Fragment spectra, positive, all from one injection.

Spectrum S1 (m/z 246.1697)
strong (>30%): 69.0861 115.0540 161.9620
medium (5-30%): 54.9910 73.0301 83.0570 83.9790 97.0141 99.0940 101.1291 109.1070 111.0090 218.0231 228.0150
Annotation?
Best ion formula, uncertain: C12H24NO4+. Elutes at 2277 s.

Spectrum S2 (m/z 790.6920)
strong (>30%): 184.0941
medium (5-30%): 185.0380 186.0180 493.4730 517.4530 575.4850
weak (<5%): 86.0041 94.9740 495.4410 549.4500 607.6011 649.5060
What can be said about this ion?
Best ion formula, uncertain: C49H92NO6+. Much of the strong signal is not assigned to this ion. Elutes at 2278 s.

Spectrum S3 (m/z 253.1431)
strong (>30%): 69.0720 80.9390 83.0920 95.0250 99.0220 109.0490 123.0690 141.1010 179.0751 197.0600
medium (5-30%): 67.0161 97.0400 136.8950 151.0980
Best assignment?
Unknown. Elutes at 2278 s.

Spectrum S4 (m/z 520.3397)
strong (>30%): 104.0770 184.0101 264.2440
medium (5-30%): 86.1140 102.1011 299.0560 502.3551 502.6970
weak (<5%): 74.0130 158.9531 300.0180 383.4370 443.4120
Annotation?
Composition C26H51NO7P+; not identified further. A better scan would help confirm this. Much of the strong signal is not assigned to this ion. Elutes at 2279 s.

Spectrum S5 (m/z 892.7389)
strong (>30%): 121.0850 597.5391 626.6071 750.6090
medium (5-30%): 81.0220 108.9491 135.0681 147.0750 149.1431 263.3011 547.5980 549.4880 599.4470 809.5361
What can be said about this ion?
Composition C57H98NO6+; not identified further. Elutes at 2277 s.

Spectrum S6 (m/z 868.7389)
strong (>30%): 571.5430 [C39H71O2+] 573.5281 597.5421 [C37H73O5+]
medium (5-30%): 80.9820 [HO5+] 95.0501 109.0001 121.0871 123.1320 135.1680 146.9890 237.1761 261.2581 263.1281 [C15H19O4+] 599.5560
Best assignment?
Best ion formula, uncertain: C55H98NO6+. Elutes at 2279 s.

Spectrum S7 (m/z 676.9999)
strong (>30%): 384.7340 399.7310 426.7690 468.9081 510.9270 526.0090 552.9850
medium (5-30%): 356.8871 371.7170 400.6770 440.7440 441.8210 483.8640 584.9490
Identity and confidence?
Reads as inorganic or metal-containing ion. Elutes at 2279 s.

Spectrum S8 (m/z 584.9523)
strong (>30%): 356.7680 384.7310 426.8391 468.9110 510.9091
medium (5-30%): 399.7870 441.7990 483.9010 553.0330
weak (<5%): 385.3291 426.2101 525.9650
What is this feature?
Reads as inorganic or metal-containing ion. Elutes at 2279 s.

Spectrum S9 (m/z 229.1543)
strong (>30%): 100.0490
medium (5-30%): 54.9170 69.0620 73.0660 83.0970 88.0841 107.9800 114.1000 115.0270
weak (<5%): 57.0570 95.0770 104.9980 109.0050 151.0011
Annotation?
Best ion formula, uncertain: C11H21N2O3+. A better scan would help confirm this. Much of the strong signal is not assigned to this ion. Elutes at 2277 s.

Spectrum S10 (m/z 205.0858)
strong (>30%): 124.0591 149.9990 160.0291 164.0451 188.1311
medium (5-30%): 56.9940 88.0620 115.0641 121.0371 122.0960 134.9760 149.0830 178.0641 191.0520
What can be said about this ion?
No annotation. Elutes at 2279 s.

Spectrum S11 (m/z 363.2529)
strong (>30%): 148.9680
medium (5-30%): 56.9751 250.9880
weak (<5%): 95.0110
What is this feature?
Best ion formula, uncertain: C22H35O4+. Much of the strong signal is not assigned to this ion. Elutes at 2278 s.

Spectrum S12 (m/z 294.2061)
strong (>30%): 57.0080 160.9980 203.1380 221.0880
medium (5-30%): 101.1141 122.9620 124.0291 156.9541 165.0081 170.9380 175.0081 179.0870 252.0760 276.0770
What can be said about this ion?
Best ion formula, uncertain: C17H28NO3+. A better scan would help confirm this. Much of the strong signal is not assigned to this ion. Elutes at 2277 s.

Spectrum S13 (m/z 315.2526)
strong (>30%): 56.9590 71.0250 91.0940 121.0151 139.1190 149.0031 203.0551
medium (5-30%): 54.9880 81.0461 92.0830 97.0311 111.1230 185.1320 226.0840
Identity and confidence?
Best ion formula, uncertain: C18H35O4+. A better scan would help confirm this. Much of the strong signal is not assigned to this ion. Elutes at 2279 s.

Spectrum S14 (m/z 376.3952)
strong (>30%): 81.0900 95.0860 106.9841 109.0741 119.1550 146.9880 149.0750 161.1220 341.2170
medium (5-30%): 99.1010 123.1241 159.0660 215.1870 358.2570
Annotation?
Not annotated. Elutes at 2278 s.

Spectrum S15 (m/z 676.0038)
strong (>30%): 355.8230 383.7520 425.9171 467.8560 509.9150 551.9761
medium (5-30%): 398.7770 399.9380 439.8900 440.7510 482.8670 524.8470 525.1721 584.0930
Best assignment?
Reads as inorganic or metal-containing ion. Elutes at 2279 s.

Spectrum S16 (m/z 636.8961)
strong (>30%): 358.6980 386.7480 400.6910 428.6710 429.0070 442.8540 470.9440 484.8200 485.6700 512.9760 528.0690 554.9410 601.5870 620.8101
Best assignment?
Reads as inorganic or metal-containing ion. Elutes at 2278 s.

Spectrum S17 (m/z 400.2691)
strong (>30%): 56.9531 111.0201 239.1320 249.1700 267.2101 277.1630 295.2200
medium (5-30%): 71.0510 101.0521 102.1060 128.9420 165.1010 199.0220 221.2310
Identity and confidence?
Best ion formula, uncertain: C21H38NO6+. Much of the strong signal is not assigned to this ion. Elutes at 2279 s.

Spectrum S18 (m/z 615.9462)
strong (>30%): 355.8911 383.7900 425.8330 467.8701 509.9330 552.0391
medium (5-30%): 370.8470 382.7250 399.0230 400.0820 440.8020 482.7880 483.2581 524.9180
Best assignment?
Reads as inorganic or metal-containing ion. Elutes at 2279 s.

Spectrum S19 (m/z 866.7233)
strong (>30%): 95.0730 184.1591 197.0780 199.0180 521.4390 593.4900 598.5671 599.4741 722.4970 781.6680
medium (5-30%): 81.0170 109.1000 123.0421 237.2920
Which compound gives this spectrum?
Composition C55H96NO6+; not identified further. Elutes at 2278 s.

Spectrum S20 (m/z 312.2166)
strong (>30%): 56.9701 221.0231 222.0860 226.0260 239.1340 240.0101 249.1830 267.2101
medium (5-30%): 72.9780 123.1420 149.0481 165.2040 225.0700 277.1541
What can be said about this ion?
Best ion formula, uncertain: C17H30NO4+. Much of the strong signal is not assigned to this ion. Elutes at 2279 s.

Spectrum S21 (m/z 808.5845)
strong (>30%): 184.0880
medium (5-30%): 86.0711 146.9070 603.5801 625.5660 [C39H78O3P+] 749.6040
Identity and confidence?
A weak lead: PC 38:5, C46H82NO8P, [M+H]+. Elutes at 2279 s.

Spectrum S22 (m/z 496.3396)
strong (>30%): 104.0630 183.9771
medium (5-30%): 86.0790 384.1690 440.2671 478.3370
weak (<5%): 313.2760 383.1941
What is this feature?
Best ion formula, uncertain: C24H51NO7P+. Elutes at 2279 s.

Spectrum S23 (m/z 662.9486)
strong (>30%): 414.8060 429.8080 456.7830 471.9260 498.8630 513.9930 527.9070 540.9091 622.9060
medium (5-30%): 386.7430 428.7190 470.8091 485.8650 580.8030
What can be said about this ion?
Reads as inorganic or metal-containing ion. Elutes at 2278 s.

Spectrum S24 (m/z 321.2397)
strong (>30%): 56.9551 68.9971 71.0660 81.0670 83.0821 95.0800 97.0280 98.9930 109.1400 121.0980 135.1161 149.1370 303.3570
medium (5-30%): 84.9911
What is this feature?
Best ion formula, uncertain: C18H34NaO3+. This spectrum alone may not be enough to confirm it. Elutes at 2277 s.

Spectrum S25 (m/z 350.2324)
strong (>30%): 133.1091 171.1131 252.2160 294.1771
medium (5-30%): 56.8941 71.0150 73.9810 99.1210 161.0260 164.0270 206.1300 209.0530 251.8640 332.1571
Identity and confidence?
Best ion formula, uncertain: C20H32NO4+. Much of the strong signal is not assigned to this ion. Elutes at 2277 s.

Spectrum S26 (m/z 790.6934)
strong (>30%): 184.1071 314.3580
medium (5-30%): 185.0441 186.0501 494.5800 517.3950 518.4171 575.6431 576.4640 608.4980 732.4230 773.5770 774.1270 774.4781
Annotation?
Best ion formula, uncertain: C49H92NO6+. A better scan would help confirm this. Much of the strong signal is not assigned to this ion. Elutes at 2278 s.

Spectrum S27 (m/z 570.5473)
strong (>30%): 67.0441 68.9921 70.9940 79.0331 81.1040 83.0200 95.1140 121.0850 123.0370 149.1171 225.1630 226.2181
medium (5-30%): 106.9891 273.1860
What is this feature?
Unassigned. Elutes at 2277 s.

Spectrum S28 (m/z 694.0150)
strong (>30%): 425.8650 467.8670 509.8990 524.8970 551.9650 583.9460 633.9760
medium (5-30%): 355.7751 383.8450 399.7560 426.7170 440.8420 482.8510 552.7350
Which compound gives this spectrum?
Reads as inorganic or metal-containing ion. Elutes at 2278 s.

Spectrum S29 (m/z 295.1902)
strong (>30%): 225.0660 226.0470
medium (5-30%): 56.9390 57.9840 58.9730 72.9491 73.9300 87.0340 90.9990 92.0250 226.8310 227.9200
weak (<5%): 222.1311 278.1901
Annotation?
Reads as siloxane background ion. A better scan would help confirm this. Elutes at 2279 s.

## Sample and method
Source: Homo sapiens
Mass spectrometer: Orbitrap Eclipse
Preparation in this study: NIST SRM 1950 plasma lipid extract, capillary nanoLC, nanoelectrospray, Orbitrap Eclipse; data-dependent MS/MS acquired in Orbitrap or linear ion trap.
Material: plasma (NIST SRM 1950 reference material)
Method: MS/MS in quadrupole linear ion trap
Study: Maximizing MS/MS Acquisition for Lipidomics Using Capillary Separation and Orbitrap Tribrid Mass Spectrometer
